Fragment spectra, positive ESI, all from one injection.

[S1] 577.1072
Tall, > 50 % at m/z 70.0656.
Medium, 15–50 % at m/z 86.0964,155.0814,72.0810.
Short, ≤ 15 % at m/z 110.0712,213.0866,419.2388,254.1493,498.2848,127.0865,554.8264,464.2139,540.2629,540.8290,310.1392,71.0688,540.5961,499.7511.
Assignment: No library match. Tentative formulas, best first: C15H27N6O14P2+ (63% of fragment height). Low-mass fragments fit 155.0814 C7H11N2O2+, 127.0865 C6H11N2O+, 110.0712 C5H8N3+, 86.0964 C5H12N+, 72.0810 C4H10N+, 70.0656 C4H8N+. Possible markers: 86.0964 (leucine or isoleucine immonium), 70.0656 (proline immonium).

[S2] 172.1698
Tall, > 50 % at m/z 114.0914 [C6H12NO+].
Medium, 15–50 % at m/z 172.1693 [C10H22NO+ precursor],130.1226 [C7H16NO+],129.1142,112.1115 [C7H14N+].
Short, ≤ 15 % at m/z 58.0288 [C2H4NO+],43.0546 [C3H7+],57.0702 [C4H9+],56.0489,71.0480,42.0336,55.0536,102.0921,83.0485,100.0745,81.0684,68.9426,128.1060.
Assignment: [M+H]+ of C10H21NO; best candidate, uncertain: WS-23, CNC(=O)C(C)(C(C)C)C(C)C. (p = 0.65).
Structure candidates for C10H21NO [M+H]+, most likely first: WS-23, CNC(=O)C(C)(C(C)C)C(C)C, p=0.65; CCC(CC)(C(=O)NC)C(C)C (in silico), p=0.03; none of these, p=0.32

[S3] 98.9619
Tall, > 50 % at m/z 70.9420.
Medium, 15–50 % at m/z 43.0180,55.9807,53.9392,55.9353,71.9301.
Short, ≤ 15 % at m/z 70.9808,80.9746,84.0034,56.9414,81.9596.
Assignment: Likely inorganic or metal-containing ion. (p = 0.80).

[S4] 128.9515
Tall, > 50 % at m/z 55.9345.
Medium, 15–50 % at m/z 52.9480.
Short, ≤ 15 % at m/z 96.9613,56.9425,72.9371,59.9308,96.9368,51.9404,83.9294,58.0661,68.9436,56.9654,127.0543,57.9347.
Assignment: Likely inorganic or metal-containing ion. (p = 0.80).

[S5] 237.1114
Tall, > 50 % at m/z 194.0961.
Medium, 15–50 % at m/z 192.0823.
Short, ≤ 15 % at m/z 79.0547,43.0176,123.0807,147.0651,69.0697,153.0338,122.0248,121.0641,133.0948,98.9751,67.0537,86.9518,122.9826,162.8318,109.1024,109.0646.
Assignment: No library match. No formula scored well. Low-mass fragments fit 147.0651 C6H11O4+, 123.0807 C8H11O+, 109.0646 C7H9O+, 69.0697 C5H9+, 67.0537 C5H7+, 43.0176 C2H3O+.

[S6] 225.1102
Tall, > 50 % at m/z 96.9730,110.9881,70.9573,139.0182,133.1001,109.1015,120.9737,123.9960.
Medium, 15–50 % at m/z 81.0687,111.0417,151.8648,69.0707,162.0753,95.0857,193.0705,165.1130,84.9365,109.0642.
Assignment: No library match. No formula scored well. Low-mass fragments fit 109.1015 C8H13+, 95.0857 C7H11+.

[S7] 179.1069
Tall, > 50 % at m/z 105.0700 [C8H9+],133.1006 [C10H13+].
Medium, 15–50 % at m/z 43.0181 [C2H3O+],91.0541 [C7H7+],117.0700 [C9H9+],77.0386 [C6H5+],56.9645,81.0690 [C6H9+],161.0947,119.0847 [C9H11+],143.0866,79.0547 [C6H7+],93.0683.
Short, ≤ 15 % at m/z 137.0955 [C9H13O+],151.1103,45.0341 [C2H5O+],162.0550,95.0853 [C7H11+].
Assignment: Ion C11H15O2+, likely [M+H]+ of C11H14O2; structure open. (p = 0.74).

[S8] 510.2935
Tall, > 50 % at m/z 86.0964 [C5H12N+].
Medium, 15–50 % at m/z 116.0704 [C5H10NO2+],367.2336 [C18H31N4O4+].
Short, ≤ 15 % at m/z 143.1183 [C7H15N2O+],395.2255,70.0653 [C4H8N+],225.1218,368.2333.
Assignment: Ion C24H40N5O7+, likely [M+H]+ of C24H39N5O7; structure open. (p = 0.83).

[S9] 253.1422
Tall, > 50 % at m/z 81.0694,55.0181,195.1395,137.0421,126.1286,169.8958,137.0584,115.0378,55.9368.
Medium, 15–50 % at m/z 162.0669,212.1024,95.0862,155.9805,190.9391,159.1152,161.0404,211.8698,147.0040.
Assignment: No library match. No formula scored well. Low-mass fragments fit 81.0694 C6H9+, 55.0181 C3H3O+.

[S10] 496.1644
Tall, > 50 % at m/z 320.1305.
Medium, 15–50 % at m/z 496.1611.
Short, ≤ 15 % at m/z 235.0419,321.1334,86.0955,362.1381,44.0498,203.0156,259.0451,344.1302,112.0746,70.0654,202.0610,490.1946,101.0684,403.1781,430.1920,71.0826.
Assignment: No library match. No formula scored well. Mass differences fit C6H8O6 to 320.1305. Low-mass fragments fit 44.0498 C2H6N+.

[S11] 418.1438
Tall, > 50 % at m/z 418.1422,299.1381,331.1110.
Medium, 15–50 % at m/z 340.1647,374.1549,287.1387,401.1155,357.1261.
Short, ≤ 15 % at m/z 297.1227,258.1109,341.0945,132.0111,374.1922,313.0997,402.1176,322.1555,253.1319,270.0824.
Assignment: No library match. Tentative formulas, best first: C20H24N3O5S+ (72% of fragment height). The first would be C20H23N3O5S as [M+H]+. Under C20H24N3O5S+: assigned ions: 401.1155 C20H21N2O5S+, 357.1261 C19H21N2O3S+, 341.0945 C18H17N2O3S+, 340.1647 C19H22N3O3+, 331.1110 C17H19N2O3S+, 322.1555 C19H20N3O2+, 313.0997 C17H17N2O2S+, 299.1381 C17H19N2O3+, 297.1227 C17H17N2O3+, 287.1387 C16H19N2O3+, 132.0111 C4H6NO2S+. Mass differences fit NH3 to 401.1155.

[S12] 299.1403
Tall, > 50 % at m/z 299.1384 [C17H19N2O3+ precursor],271.1440 [C16H19N2O2+].
Medium, 15–50 % at m/z 257.1291 [C15H17N2O2+].
Short, ≤ 15 % at m/z 225.1033,256.1176,254.1191,284.1119,43.0185 [C2H3O+],125.0587 [C7H9O2+],212.1463,120.0798 [C8H10N+],212.1303 [C14H16N2+•],159.9845,124.9901,227.1191,138.8822,157.1003 [C12H13+],139.9905.
Assignment: Best ion formula, uncertain: C17H19N2O3+. (p = 0.52).

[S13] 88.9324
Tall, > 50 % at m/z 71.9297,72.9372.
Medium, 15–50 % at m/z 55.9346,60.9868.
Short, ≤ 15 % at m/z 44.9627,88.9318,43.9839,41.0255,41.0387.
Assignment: Likely inorganic or metal-containing ion. (p = 0.80).

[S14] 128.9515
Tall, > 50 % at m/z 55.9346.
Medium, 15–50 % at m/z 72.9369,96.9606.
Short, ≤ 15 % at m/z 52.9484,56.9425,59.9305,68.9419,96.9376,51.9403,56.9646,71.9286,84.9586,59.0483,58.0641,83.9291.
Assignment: Likely inorganic or metal-containing ion. (p = 0.80).

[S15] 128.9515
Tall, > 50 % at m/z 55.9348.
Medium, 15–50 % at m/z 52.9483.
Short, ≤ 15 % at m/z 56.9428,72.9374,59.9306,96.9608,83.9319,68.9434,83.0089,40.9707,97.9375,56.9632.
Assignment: Likely inorganic or metal-containing ion. (p = 0.80).

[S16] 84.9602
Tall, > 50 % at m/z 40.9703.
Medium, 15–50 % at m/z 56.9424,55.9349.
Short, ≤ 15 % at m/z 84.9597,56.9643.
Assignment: Likely inorganic or metal-containing ion. (p = 0.80).

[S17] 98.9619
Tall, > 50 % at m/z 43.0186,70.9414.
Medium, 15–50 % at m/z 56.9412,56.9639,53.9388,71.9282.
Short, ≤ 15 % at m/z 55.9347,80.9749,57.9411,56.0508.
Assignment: Likely inorganic or metal-containing ion. (p = 0.80).

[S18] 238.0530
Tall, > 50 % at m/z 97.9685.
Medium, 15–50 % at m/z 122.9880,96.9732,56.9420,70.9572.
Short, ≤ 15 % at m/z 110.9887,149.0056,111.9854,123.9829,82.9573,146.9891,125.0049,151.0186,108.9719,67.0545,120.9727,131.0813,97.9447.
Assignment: Likely inorganic or metal-containing ion. (p = 0.80).

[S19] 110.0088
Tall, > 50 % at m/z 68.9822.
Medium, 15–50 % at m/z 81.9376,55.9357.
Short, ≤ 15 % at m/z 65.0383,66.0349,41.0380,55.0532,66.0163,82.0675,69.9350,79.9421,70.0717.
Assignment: Likely inorganic or metal-containing ion. (p = 0.80).

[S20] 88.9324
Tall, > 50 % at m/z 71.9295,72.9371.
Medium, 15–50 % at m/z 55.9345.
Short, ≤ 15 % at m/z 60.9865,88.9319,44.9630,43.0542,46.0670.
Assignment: Likely inorganic or metal-containing ion. (p = 0.80).

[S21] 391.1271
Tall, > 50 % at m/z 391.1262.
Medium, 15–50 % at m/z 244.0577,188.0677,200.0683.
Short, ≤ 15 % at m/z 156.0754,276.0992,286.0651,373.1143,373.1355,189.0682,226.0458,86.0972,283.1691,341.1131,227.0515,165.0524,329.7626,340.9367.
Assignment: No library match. No formula scored well. Mass differences fit H2O to 373.1143.

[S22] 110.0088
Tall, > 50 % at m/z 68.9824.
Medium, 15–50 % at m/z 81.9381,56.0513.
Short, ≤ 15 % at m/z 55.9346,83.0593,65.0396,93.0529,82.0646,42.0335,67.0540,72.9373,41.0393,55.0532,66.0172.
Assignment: Likely inorganic or metal-containing ion. (p = 0.80).

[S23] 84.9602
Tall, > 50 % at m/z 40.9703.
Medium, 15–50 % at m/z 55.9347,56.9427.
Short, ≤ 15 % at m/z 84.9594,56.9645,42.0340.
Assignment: Likely inorganic or metal-containing ion. (p = 0.80).

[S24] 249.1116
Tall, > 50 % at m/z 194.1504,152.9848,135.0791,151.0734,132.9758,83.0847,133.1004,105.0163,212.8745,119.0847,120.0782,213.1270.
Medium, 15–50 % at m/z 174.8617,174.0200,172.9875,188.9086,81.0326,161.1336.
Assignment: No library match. No formula scored well. Low-mass fragments fit 133.1004 C10H13+.

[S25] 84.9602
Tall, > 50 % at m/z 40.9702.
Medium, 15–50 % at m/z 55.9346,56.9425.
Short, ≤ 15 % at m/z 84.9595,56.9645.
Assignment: Likely inorganic or metal-containing ion. (p = 0.80).

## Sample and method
Source: Homo sapiens
Instrument: 6545 Q-TOF LC/MS
Dose: 50 uL injection
Project: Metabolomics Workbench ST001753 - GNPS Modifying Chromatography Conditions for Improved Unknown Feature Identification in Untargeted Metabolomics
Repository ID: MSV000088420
